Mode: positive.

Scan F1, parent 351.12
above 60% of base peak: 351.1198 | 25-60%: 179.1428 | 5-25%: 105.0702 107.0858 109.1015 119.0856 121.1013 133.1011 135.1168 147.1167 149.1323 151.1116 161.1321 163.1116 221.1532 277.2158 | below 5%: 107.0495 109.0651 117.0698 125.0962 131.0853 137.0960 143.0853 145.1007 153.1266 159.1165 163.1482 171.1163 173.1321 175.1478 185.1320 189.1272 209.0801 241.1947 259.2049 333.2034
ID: Low-mass fragments fit 173.1321 C13H17+, 171.1163 C13H15+, 163.1482 C12H19+, 163.1116 C11H15O+, 161.1321 C12H17+, 159.1165 C12H15+, 151.1116 C10H15O+, 149.1323 C11H17+, 147.1167 C11H15+, 145.1007 C11H13+, 143.0853 C11H11+, 137.0960 C9H13O+, 135.1168 C10H15+, 133.1011 C10H13+, 131.0853 C10H11+, 125.0962 C8H13O+, 121.1013 C9H13+, 119.0856 C9H11+, 117.0698 C9H9+, 109.1015 C8H13+, 109.0651 C7H9O+, 107.0858 C8H11+, 107.0495 C7H7O+, 105.0702 C8H9+. tR 5.1 min.

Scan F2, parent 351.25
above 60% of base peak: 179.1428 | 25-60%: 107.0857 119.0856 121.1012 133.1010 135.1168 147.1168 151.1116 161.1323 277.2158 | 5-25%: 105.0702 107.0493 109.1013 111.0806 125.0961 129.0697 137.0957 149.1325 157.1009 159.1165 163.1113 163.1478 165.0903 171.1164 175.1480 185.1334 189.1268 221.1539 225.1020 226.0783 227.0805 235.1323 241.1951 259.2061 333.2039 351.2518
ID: Low-mass fragments fit 151.1116 C10H15O+, 149.1325 C11H17+, 147.1168 C11H15+, 135.1168 C10H15+, 133.1010 C10H13+, 129.0697 C10H9+, 125.0961 C8H13O+, 121.1012 C9H13+, 119.0856 C9H11+, 111.0806 C7H11O+, 109.1013 C8H13+, 107.0857 C8H11+, 107.0493 C7H7O+, 105.0702 C8H9+. tR 5.1 min.

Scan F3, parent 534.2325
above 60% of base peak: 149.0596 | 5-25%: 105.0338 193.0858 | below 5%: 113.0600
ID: Unknown. tR 5.2 min.

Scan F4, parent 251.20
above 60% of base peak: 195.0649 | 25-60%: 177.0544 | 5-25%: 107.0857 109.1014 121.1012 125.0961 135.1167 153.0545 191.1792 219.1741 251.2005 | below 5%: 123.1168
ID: Low-mass fragments fit 135.1167 C10H15+, 125.0961 C8H13O+, 121.1012 C9H13+, 109.1014 C8H13+, 107.0857 C8H11+. tR 5.2 min.

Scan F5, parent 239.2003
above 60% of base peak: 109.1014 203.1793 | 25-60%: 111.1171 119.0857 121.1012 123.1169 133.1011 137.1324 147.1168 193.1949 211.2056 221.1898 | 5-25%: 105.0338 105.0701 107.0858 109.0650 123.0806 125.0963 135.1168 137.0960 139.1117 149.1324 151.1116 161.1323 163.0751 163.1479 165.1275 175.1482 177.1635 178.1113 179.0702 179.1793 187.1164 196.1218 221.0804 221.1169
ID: Low-mass fragments fit 165.1275 C11H17O+, 163.1479 C12H19+, 151.1116 C10H15O+, 149.1324 C11H17+, 139.1117 C9H15O+, 137.1324 C10H17+, 137.0960 C9H13O+, 135.1168 C10H15+, 125.0963 C8H13O+, 123.1169 C9H15+, 123.0806 C8H11O+, 121.1012 C9H13+, 111.1171 C8H15+, 109.1014 C8H13+, 109.0650 C7H9O+, 107.0858 C8H11+. tR 5.0 min.

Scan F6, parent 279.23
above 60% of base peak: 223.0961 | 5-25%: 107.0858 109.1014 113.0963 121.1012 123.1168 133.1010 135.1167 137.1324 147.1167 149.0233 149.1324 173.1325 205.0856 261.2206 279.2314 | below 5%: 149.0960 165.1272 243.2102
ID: Low-mass fragments fit 149.1324 C11H17+, 147.1167 C11H15+, 137.1324 C10H17+, 135.1167 C10H15+, 133.1010 C10H13+, 123.1168 C9H15+, 121.1012 C9H13+, 113.0963 C7H13O+. tR 5.2 min.

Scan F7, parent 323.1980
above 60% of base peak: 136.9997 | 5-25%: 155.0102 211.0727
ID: No confident match or formula. tR 5.2 min.

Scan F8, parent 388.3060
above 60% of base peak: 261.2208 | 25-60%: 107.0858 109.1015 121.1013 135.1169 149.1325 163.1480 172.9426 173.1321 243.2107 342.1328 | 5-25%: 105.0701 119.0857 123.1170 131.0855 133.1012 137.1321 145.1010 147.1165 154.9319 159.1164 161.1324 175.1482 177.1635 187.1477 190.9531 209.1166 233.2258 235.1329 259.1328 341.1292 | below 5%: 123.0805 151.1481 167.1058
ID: Low-mass fragments fit 173.1321 C13H17+, 163.1480 C12H19+, 161.1324 C12H17+, 159.1164 C12H15+, 149.1325 C11H17+, 147.1165 C11H15+, 145.1010 C11H13+, 137.1321 C10H17+, 135.1169 C10H15+, 133.1012 C10H13+, 131.0855 C10H11+, 123.1170 C9H15+, 121.1013 C9H13+, 119.0857 C9H11+, 109.1015 C8H13+, 107.0858 C8H11+, 105.0701 C8H9+. tR 5.0 min.

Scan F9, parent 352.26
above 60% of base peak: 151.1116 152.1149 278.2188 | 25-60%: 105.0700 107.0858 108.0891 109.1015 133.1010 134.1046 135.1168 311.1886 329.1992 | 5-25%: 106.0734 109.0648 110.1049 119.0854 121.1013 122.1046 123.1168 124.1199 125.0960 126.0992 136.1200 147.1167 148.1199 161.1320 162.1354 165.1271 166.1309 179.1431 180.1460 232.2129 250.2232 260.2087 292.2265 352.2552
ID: Low-mass fragments fit 161.1320 C12H17+, 151.1116 C10H15O+, 147.1167 C11H15+, 135.1168 C10H15+, 133.1010 C10H13+, 125.0960 C8H13O+, 123.1168 C9H15+, 121.1013 C9H13+, 119.0854 C9H11+, 109.1015 C8H13+, 109.0648 C7H9O+, 107.0858 C8H11+, 105.0700 C8H9+. tR 5.2 min.

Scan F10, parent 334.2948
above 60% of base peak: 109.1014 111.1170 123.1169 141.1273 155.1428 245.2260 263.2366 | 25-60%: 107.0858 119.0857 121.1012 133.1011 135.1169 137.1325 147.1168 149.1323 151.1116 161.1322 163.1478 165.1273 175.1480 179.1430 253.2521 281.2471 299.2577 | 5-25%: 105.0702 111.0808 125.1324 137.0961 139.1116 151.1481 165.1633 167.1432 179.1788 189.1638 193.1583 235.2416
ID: Low-mass fragments fit 133.1011 C10H13+, 125.1324 C9H17+, 123.1169 C9H15+, 121.1012 C9H13+, 119.0857 C9H11+, 111.1170 C8H15+, 111.0808 C7H11O+, 109.1014 C8H13+, 107.0858 C8H11+, 105.0702 C8H9+. tR 5.0 min.

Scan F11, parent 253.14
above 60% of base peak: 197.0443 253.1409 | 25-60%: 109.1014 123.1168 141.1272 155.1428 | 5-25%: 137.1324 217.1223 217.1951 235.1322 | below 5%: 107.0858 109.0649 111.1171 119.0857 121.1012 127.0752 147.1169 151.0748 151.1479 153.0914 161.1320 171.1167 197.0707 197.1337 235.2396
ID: Low-mass fragments fit 155.1428 C10H19O+, 151.1479 C11H19+, 141.1272 C9H17O+, 137.1324 C10H17+, 123.1168 C9H15+, 111.1171 C8H15+, 109.1014 C8H13+. tR 5.1 min.

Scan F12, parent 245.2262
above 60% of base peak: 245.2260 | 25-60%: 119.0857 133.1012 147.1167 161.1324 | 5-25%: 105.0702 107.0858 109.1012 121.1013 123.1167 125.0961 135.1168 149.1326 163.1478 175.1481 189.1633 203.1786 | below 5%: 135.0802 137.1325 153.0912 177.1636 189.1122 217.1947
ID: Low-mass fragments fit 163.1478 C12H19+, 161.1324 C12H17+, 149.1326 C11H17+, 147.1167 C11H15+, 137.1325 C10H17+, 135.1168 C10H15+, 133.1012 C10H13+, 123.1167 C9H15+, 121.1013 C9H13+, 119.0857 C9H11+, 109.1012 C8H13+, 107.0858 C8H11+, 105.0702 C8H9+. tR 5.1 min.

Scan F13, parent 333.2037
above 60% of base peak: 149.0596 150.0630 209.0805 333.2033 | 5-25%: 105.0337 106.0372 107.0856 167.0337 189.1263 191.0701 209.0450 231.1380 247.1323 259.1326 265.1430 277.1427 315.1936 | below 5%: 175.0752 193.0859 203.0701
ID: Low-mass fragments fit 107.0856 C8H11+. tR 5.1 min.

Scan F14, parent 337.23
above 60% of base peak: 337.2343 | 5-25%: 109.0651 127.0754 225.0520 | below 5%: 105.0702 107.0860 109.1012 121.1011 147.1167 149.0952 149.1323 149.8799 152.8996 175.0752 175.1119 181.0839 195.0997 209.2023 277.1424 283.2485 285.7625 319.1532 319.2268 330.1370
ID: Low-mass fragments fit 149.1323 C11H17+, 147.1167 C11H15+, 127.0754 C7H11O2+, 121.1011 C9H13+, 109.1012 C8H13+, 109.0651 C7H9O+, 107.0860 C8H11+, 105.0702 C8H9+. tR 5.1 min.

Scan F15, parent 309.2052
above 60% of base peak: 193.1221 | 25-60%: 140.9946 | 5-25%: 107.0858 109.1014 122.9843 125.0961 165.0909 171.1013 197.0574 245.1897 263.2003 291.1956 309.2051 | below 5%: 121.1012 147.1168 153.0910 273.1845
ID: Low-mass fragments fit 171.1013 C9H15O3+, 125.0961 C8H13O+, 109.1014 C8H13+, 107.0858 C8H11+. tR 5.0 min.

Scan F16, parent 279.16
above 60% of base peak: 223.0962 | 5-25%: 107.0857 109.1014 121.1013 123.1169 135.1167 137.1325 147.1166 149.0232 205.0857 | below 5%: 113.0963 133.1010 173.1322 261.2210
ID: Low-mass fragments fit 147.1166 C11H15+, 137.1325 C10H17+, 135.1167 C10H15+, 123.1169 C9H15+, 121.1013 C9H13+, 109.1014 C8H13+, 107.0857 C8H11+. tR 5.2 min.

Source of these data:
The study covers: Homo sapiens, Felis catus
Mass spectrometer: qExactive
Method: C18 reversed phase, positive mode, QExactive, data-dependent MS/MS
Extract: 70% methanol swab extract
Dataset: Fermentation Festival Samples GNPS
